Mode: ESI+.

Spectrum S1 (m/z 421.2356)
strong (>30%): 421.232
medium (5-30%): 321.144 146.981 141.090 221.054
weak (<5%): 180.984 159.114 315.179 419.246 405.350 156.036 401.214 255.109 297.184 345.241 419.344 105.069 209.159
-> Likely Tri(butoxyethyl)phosphate, CCCCOCCOP(=O)(OCCOCCCC)OCCOCCCC (C18H39O7P, [M+Na]+). Class: Organic phosphoric acids and derivatives. (p = 0.84). Elutes at 464 s.
Peaks: 146.981 = C2H5NaO4P+ | 297.184 = C13H30O5P+ | 321.144 = C12H27NaO6P+ | 421.232 = precursor
Candidates for C18H39O7P [M+Na]+, with the chance of each: Tri(butoxyethyl)phosphate, CCCCOCCOP(=O)(OCCOCCCC)OCCOCCCC, p=0.88 | something else, p=0.12

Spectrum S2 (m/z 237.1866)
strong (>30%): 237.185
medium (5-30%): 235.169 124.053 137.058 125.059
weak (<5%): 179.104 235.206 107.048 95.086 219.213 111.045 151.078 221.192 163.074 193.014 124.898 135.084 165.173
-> Likely formula C15H24O2 ([M+H]+, ion C15H25O2+). (p = 0.74). Elutes at 466 s.
Peaks: 95.086 = C7H11+ | 107.048 = C7H7O+ | 111.045 = C6H7O2+ | 125.059 = C7H9O2+ | 137.058 = C8H9O2+ | 237.185 = precursor
Candidates for C15H24O2 [M+H]+, with the chance of each: CCCCCCCCCc1cc(=O)cc(C)o1 (in silico), p=0.05 | 4-methyl-6-nonylpyran-2-one, CCCCCCCCCc1cc(C)cc(=O)o1, p=0.05 | something else, p=0.90

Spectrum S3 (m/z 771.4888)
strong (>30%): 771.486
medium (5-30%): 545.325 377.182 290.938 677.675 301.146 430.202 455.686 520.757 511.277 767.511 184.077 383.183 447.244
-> Tentatively the lipid PS 34:5 (C40H68NO10P, [M+NH4]+). A better scan would help confirm this. (p = 0.69). Elutes at 478 s.
Peaks: 184.077 = C12H10NO+ | 771.486 = precursor

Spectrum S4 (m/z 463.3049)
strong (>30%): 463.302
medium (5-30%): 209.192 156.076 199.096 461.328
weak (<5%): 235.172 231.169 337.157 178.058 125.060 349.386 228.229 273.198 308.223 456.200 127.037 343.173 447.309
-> Ion formula probably C27H43O6+. A better scan would help confirm this. Elutes at 481 s.

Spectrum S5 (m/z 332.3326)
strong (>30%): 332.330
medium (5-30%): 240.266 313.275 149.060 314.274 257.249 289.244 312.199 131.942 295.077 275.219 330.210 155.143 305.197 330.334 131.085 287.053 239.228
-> Ion formula probably C23H42N+. A better scan would help confirm this. Elutes at 482 s.

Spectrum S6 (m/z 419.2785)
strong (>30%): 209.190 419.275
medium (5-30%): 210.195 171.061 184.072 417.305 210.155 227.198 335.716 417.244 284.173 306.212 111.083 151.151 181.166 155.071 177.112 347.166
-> Ion formula probably C23H40NaO5+. This ion alone may not settle the call. (p = 0.71). Elutes at 482 s.
Peaks: 155.071 = C8H11O3+ | 171.061 = C6H12NaO4+ | 227.198 = C14H27O2+ | 419.275 = precursor

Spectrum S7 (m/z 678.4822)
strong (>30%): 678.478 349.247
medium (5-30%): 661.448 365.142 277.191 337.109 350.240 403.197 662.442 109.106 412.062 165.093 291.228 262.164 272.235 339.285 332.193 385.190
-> Ion formula probably C35H68NO11+. A better scan would help confirm this. (p = 0.71). Elutes at 485 s.
Peaks: 165.093 = C10H13O2+ | 262.164 = C12H24NO5+ | 661.448 = C35H65O11+ (loss of NH3) | 662.442 = C34H64NO11+ (loss of CH4) | 678.478 = precursor

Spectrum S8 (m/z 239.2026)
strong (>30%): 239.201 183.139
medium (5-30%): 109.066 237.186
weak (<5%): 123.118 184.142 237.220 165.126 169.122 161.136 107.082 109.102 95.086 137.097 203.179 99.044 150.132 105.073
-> Likely formula C15H26O2 ([M+H]+, ion C15H27O2+). (p = 0.87). Elutes at 503 s.
Peaks: 95.086 = C7H11+ | 99.044 = C5H7O2+ | 109.066 = C7H9O+ | 109.102 = C8H13+ | 123.118 = C9H15+ | 137.097 = C9H13O+ | 165.126 = C11H17O+ (loss of C4H10O) | 169.122 = C10H17O2+ (loss of C5H10) | 183.139 = C11H19O2+ (loss of C4H8) | 203.179 = C15H23+ (loss of 2 H2O) | 239.201 = precursor
Candidates for C15H26O2 [M+H]+, with the chance of each: 2-hexyl-4-pentyl-2H-furan-5-one, CCCCCCC1C=C(CCCCC)C(=O)O1, p=0.11 | 4-hexyl-2-pentyl-2H-furan-5-one, CCCCCCC1=CC(CCCCC)OC1=O, p=0.04 | something else, p=0.85

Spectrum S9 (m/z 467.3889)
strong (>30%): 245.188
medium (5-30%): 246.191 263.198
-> Ion formula probably C30H52NaO2+. (p = 0.85). Elutes at 503 s.

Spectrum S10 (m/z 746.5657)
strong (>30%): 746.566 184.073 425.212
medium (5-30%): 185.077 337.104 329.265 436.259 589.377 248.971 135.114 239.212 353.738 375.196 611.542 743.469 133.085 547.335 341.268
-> Ion formula probably C41H81NO8P+. (p = 0.65). Elutes at 512 s.
Peaks: 184.073 = C5H15NO4P+ | 329.265 = C19H37O4+ | 341.268 = C20H37O4+ | 547.335 = C28H52O8P+ | 746.566 = precursor

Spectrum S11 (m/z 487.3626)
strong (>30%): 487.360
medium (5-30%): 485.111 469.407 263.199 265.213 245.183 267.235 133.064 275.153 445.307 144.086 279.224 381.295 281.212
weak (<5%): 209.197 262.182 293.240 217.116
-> Ion formula probably C25H52NaO7+. This ion alone may not settle the call. Elutes at 514 s.

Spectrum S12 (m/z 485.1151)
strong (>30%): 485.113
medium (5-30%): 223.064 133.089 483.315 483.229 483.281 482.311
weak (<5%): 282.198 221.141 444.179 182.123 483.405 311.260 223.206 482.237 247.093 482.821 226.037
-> Ion formula probably C23H21F3N2NaO3S+. This ion alone may not settle the call. Elutes at 526 s.

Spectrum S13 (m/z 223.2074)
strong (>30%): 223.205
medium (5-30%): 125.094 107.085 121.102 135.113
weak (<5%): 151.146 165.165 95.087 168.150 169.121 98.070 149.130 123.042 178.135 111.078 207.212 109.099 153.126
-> The ion is C15H27O+. Elutes at 535 s.

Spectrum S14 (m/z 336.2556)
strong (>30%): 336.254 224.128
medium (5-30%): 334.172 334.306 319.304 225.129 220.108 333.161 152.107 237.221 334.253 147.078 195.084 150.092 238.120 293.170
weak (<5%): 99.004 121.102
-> Ion formula probably C20H34NO3+. (p = 0.80). Elutes at 538 s.
Peaks: 121.102 = C9H13+ | 150.092 = C9H12NO+ | 152.107 = C9H14NO+ | 224.128 = C12H18NO3+ | 237.221 = C16H29O+ (loss of C4H5NO2) | 336.254 = precursor

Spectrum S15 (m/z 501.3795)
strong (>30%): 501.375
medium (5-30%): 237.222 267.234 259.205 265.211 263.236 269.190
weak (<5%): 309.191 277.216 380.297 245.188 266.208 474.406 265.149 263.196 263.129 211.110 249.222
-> Ion formula probably C26H54NaO7+. This ion alone may not settle the call. (p = 0.54). Elutes at 541 s.
Peaks: 249.222 = C17H29O+ | 265.211 = C15H30NaO2+ | 267.234 = C17H31O2+ | 309.191 = C14H29O7+ | 501.375 = precursor

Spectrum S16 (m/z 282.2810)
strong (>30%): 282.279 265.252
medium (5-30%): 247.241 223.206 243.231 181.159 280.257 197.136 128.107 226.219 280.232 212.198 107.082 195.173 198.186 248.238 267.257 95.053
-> Tentatively the lipid FA 18:1 amide (C18H35NO, [M+H]+). (p = 0.58). Elutes at 549 s.
Peaks: 128.107 = C7H14NO+ | 181.159 = C12H21O+ | 195.173 = C13H23O+ (loss of C5H13N) | 198.186 = C12H24NO+ (loss of C6H12) | 223.206 = C15H27O+ (loss of C3H9N) | 226.219 = C14H28NO+ (loss of C4H8) | 247.241 = C18H31+ (loss of H2O + NH3) | 248.238 = C17H30N+ (loss of CH6O) | 265.252 = C18H33O+ (loss of NH3) | 282.279 = precursor

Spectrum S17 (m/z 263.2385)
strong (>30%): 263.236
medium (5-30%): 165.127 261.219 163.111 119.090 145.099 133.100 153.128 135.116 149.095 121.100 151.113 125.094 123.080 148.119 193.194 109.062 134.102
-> Ion formula probably C18H31O+. (p = 0.84). Elutes at 550 s.
Peaks: 121.100 = C9H13+ | 123.080 = C8H11O+ | 133.100 = C10H13+ | 135.116 = C10H15+ | 149.095 = C10H13O+ | 151.113 = C10H15O+ | 153.128 = C10H17O+ | 163.111 = C11H15O+ | 165.127 = C11H17O+ (loss of C7H14) | 193.194 = C14H25+ (loss of C4H6O) | 263.236 = precursor
Candidates for C18H30O [M+H]+, with the chance of each: CCCCC1=CCCC2(C)CCC3CC12OC3(C)C, p=0.09 | CCCC1CCCCCCCC(C)C2=C1COC=C2, p=0.03 | 5,11-dipropyl-1,5,6,7,8,9,10,11-octahydrocyclonona[c]pyran, CCCC1CCCCCC(CCC)C2=C1C=COC2, p=0.03 | something else, p=0.85

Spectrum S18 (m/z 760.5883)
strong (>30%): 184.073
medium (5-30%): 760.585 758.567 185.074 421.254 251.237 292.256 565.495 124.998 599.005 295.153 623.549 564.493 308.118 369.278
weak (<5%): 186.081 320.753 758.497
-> Likely formula C42H82NO8P ([M+H]+, ion C42H83NO8P+). Class: Glycerophospholipids. (p = 0.91). Elutes at 555 s.
Peaks: 124.998 = C2H6O4P+ | 184.073 = C5H15NO4P+ | 251.237 = C17H31O+ | 295.153 = C16H23O5+ | 623.549 = C39H76O3P+ | 760.585 = precursor

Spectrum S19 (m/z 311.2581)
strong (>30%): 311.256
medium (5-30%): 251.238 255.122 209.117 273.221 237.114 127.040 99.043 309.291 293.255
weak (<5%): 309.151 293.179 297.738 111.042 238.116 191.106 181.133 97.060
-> Ion formula probably C19H35O3+. Elutes at 564 s.

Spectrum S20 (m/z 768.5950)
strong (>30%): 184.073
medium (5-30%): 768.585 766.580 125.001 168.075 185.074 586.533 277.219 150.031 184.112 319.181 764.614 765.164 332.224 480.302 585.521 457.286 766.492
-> Ion formula probably C44H83NO7P+. Class: Glycerophospholipids. (p = 0.84). Elutes at 568 s.
Peaks: 125.001 = C2H6O4P+ | 150.031 = C4H9NO3P+ | 184.073 = C5H15NO4P+ | 277.219 = C18H29O2+ | 332.224 = C20H30NO3+ | 768.585 = precursor

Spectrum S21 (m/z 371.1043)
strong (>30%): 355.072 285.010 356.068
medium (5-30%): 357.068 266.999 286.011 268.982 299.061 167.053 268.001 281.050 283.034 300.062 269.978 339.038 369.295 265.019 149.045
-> Likely siloxane background ion. (p = 0.95). Elutes at 574 s.

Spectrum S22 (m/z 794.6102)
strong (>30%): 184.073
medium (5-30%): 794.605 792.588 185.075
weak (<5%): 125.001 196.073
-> Likely the lipid PC O-38:5 (C46H84NO7P, [M+H]+). (p = 0.75). Elutes at 578 s.
Peaks: 184.073 = C5H15NO4P+ | 794.605 = precursor

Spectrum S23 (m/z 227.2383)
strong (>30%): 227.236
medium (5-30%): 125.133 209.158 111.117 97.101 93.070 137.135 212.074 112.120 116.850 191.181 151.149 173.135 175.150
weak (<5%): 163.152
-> Ion formula probably C15H31O+. Elutes at 579 s.

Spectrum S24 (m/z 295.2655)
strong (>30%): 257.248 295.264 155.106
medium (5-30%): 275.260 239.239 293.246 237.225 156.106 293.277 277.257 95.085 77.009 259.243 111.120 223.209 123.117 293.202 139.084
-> Ion formula probably C19H35O2+. (p = 0.69). Elutes at 579 s.
Peaks: 95.085 = C7H11+ | 123.117 = C9H15+ | 155.106 = C9H15O2+ | 239.239 = C16H31O+ (loss of C3H4O) | 257.248 = C16H33O2+ (loss of C3H2) | 259.243 = C19H31+ (loss of 2 H2O) | 295.264 = precursor

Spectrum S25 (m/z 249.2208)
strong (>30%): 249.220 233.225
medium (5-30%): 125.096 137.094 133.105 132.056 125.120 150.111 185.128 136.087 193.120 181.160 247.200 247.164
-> Ion formula probably C15H30NaO+. This ion alone may not settle the call. Elutes at 581 s.

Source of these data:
Species: Cyanobacteria
Acquired on: maXis
Preparation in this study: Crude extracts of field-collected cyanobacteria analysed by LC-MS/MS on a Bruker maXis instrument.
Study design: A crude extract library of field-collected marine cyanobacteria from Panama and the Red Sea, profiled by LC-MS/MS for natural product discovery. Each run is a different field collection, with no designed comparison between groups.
Method: maXis LC-MS/MS
Material: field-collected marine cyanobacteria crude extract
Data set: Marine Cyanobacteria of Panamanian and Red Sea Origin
